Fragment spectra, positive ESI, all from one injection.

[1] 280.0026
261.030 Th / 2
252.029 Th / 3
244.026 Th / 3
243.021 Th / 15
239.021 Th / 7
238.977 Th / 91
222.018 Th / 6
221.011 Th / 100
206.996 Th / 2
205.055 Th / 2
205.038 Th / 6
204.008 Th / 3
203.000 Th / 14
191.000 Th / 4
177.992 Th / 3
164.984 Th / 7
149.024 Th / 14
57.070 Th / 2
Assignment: Tentative formulas, best first: C11H8ClN3O2P+ (69% of fragment height). Retention time: 90 s.

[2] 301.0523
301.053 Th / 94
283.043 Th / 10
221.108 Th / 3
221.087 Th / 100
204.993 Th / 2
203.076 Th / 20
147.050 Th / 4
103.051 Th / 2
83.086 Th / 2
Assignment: Precursor loses H2O to 283.043, HPO3 to 221.087, H3PO4 to 203.076. Retention time: 110 s.

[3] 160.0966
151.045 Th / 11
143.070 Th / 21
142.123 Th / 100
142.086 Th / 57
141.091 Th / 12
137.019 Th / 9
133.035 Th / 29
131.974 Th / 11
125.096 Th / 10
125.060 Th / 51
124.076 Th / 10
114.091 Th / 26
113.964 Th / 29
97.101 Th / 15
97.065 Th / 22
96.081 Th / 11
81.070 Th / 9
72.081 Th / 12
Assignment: C7H14NO3+; most likely C7H13NO3 as [M+H]+. No structure assigned. Retention time: 149 s.

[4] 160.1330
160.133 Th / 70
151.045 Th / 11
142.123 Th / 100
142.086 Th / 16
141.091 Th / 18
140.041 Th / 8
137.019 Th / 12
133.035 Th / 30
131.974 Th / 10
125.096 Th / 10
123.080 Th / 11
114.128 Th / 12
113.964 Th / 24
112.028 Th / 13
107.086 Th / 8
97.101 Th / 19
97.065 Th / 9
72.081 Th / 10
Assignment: Composition C8H18NO2+; not identified further. Retention time: 150 s.

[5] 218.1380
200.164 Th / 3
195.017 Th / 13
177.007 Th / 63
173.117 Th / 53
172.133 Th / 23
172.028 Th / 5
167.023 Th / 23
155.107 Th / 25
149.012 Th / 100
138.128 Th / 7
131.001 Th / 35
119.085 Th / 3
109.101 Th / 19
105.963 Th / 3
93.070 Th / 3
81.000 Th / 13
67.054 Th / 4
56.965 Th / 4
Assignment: Best ion formula, uncertain: C10H20NO4+. Much of the strong signal is not assigned to this ion. Retention time: 183 s.

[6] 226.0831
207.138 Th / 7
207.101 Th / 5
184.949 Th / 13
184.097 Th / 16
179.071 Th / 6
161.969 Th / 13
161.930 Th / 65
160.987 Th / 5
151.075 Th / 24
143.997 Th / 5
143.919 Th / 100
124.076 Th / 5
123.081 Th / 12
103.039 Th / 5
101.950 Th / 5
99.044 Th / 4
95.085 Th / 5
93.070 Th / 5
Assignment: Composition C9H17KNO3+; not identified further. This ion alone may not settle the call. Much of the strong signal is not assigned to this ion. Retention time: 199 s.

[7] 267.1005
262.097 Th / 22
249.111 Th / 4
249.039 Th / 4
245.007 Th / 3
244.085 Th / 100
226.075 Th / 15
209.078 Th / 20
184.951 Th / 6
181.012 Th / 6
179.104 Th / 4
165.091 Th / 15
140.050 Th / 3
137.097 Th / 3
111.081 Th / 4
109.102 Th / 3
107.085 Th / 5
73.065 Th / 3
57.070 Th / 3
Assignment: Best ion formula, uncertain: C17H15O3+. The call may need more than this one scan. Retention time: 199 s.

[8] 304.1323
304.132 Th / 10 C20H18NO2+ precursor
286.120 Th / 7
248.107 Th / 100 C17H14NO+
202.179 Th / 7
113.060 Th / 33 C6H9O2+
100.075 Th / 8 C5H10NO+
Assignment: Best ion formula, uncertain: C20H18NO2+. Estimated probability 0.84. Retention time: 200 s.

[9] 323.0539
323.055 Th / 100 C18H11O6+ precursor
305.044 Th / 26
299.079 Th / 4
295.060 Th / 39 C17H11O5+
277.049 Th / 15 C17H9O4+
249.054 Th / 2
239.058 Th / 2
235.132 Th / 1
221.060 Th / 2 C15H9O2+
220.789 Th / 1
209.059 Th / 3 C14H9O2+
164.071 Th / 1
154.187 Th / 1
137.060 Th / 1
105.069 Th / 1
Assignment: C18H11O6+; most likely C18H10O6 as [M+H]+. No structure assigned. Estimated probability 0.81. Retention time: 207 s.

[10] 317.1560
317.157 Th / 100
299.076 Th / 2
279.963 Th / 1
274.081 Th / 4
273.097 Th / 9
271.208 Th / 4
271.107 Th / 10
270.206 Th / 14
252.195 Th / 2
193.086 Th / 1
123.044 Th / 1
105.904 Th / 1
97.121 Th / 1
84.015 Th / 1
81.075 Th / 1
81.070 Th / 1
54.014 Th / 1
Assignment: Small ions: 123.044 C7H7O2+, 81.070 C6H9+. Retention time: 211 s.

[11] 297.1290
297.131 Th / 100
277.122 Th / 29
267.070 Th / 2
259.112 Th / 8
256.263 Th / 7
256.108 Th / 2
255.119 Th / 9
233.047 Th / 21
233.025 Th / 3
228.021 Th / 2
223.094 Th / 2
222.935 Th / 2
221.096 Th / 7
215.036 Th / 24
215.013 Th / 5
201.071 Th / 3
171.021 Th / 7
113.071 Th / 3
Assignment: Precursor loses C2H2O to 255.119. Small ions: 113.071 C5H9N2O+. Retention time: 215 s.

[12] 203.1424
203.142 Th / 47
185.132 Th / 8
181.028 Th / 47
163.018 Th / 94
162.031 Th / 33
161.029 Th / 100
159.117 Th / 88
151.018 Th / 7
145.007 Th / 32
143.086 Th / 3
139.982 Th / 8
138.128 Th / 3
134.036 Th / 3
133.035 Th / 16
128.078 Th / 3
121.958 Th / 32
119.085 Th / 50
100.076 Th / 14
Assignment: Composition C14H19O+; not identified further. Retention time: 217 s.

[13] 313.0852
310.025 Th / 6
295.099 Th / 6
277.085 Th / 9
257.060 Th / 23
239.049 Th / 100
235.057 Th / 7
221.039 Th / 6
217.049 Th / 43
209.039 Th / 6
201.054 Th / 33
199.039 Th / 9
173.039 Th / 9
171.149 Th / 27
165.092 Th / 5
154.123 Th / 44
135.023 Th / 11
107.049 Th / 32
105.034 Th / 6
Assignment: Small ions: 154.123 C9H16NO+, 107.049 C7H7O+. Retention time: 220 s.

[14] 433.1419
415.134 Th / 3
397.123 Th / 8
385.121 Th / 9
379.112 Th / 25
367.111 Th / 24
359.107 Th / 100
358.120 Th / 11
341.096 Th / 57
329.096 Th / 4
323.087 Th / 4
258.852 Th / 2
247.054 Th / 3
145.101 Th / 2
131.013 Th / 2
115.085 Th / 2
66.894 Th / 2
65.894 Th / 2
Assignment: Precursor loses 3 H2O to 379.112. Tentative formulas, best first: C29H21O4+ (86% of fragment height); C15H26N2NaO11+ (86% of fragment height). Under C29H21O4+: fragments: 397.123 C29H17O2+, 385.121 C28H17O2+, 379.112 C29H15O+, 367.111 C28H15O+, 359.107 C26H15O2+, 329.096 C25H13O+. Retention time: 229 s.

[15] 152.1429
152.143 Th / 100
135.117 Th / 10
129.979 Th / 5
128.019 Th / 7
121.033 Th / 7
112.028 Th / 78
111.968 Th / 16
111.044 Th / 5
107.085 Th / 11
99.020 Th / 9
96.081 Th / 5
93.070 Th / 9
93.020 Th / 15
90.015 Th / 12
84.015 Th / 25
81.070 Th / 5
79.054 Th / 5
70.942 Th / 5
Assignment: Best ion formula, uncertain: C10H18N+. Possibly formed in the source. Much of the strong signal is not assigned to this ion. Retention time: 247 s.

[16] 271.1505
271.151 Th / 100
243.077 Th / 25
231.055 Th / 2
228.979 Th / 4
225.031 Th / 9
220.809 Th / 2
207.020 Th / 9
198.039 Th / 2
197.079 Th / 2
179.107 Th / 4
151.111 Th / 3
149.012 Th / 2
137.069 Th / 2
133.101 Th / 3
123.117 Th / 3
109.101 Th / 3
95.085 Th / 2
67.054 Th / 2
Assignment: Small ions: 133.101 C10H13+, 109.101 C8H13+, 95.085 C7H11+, 67.054 C5H7+. Retention time: 289 s.

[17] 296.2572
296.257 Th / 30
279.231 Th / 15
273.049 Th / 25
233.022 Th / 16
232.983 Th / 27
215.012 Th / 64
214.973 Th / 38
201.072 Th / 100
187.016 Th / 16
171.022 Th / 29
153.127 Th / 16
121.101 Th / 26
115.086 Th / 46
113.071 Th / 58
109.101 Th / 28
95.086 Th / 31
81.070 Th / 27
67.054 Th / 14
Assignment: Best ion formula, uncertain: C18H34NO2+. This ion alone may not settle the call. Much of the strong signal is not assigned to this ion. Retention time: 314 s.

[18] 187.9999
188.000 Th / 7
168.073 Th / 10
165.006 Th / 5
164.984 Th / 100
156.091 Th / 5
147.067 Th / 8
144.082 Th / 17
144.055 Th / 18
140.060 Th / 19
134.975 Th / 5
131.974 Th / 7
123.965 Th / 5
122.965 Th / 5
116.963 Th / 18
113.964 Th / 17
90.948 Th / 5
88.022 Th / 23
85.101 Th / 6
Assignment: Likely inorganic or metal-containing ion. Estimated probability 0.80. Retention time: 317 s.

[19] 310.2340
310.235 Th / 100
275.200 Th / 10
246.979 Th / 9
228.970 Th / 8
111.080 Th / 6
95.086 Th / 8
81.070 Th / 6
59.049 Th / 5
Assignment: Best ion formula, uncertain: C16H33NNaO3+. This ion alone may not settle the call. Retention time: 318 s.

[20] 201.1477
201.148 Th / 49 C11H21O3+ precursor
161.029 Th / 63
160.035 Th / 14
146.961 Th / 7
145.122 Th / 18 C8H17O2+
137.019 Th / 8
133.034 Th / 8
129.952 Th / 6
128.951 Th / 12
127.112 Th / 45 C8H15O+
117.960 Th / 15
115.086 Th / 17
109.101 Th / 20 C8H13+
103.075 Th / 6 C5H11O2+
89.060 Th / 16
67.054 Th / 8 C5H7+
57.070 Th / 100 C4H9+
57.034 Th / 25 C3H5O+
Assignment: Tentatively the lipid MG 8:0 (C11H22O4, [M+H-H2O]+). Estimated probability 0.52. Retention time: 326 s.

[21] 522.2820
350.267 Th / 5
337.273 Th / 100 C21H37O3+
185.077 Th / 5
184.073 Th / 45 C5H15NO4P+
173.021 Th / 5 C3H10O6P+
137.133 Th / 3
135.117 Th / 3
133.101 Th / 4
109.101 Th / 11 C8H13+
107.085 Th / 4
97.101 Th / 4 C7H13+
95.085 Th / 21 C7H11+
83.086 Th / 15 C6H11+
81.070 Th / 22 C6H9+
80.948 Th / 4
69.070 Th / 15 C5H9+
67.054 Th / 11 C5H7+
55.055 Th / 3
Assignment: Tentatively the lipid LPS 18:2 (C24H44NO9P, [M+H]+). Estimated probability 0.51. Retention time: 398 s.

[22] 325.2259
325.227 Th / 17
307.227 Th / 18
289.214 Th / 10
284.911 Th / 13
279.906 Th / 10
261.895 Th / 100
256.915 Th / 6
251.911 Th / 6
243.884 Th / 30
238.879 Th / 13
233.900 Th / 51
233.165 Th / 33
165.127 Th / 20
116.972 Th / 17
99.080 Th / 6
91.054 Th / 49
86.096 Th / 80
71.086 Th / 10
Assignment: Composition C21H29N2O+; not identified further. Much of the strong signal is not assigned to this ion. Retention time: 410 s.

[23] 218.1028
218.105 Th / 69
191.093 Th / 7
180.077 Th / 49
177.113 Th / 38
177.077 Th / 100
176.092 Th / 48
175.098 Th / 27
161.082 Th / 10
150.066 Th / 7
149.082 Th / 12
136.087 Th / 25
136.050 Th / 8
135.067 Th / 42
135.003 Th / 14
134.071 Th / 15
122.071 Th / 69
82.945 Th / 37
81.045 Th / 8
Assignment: Precursor loses C2H2O to 176.092, HNCO to 175.098. Small ions: 161.082 C8H9N4+, 149.082 C7H9N4+, 136.087 C7H10N3+, 135.067 C6H7N4+, 134.071 C7H8N3+, 122.071 C6H8N3+, 81.045 C4H5N2+. Retention time: 690 s.

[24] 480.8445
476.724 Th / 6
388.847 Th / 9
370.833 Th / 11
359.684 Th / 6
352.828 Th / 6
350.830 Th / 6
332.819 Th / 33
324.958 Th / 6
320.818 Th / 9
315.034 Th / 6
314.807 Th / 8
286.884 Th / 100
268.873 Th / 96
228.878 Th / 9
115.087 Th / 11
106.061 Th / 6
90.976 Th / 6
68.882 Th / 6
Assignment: Likely inorganic or metal-containing ion. Estimated probability 0.65. Retention time: 721 s.

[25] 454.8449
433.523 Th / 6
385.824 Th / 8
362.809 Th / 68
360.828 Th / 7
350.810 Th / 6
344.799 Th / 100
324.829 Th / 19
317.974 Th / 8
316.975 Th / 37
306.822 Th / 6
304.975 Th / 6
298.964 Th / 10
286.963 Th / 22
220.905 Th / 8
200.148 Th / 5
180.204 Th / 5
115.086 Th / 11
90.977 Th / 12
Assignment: Likely inorganic or metal-containing ion. Estimated probability 0.65. Retention time: 722 s.

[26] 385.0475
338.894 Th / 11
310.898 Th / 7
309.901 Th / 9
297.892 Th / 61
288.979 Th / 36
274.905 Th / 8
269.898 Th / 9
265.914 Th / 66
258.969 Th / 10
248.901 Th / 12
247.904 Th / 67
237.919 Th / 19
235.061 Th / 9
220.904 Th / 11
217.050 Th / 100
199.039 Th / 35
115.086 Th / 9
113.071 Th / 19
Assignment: Likely inorganic or metal-containing ion. Estimated probability 0.65. Retention time: 730 s.

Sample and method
Organism: Loxodonta africana
Acquired on: Q Exactive
Preparation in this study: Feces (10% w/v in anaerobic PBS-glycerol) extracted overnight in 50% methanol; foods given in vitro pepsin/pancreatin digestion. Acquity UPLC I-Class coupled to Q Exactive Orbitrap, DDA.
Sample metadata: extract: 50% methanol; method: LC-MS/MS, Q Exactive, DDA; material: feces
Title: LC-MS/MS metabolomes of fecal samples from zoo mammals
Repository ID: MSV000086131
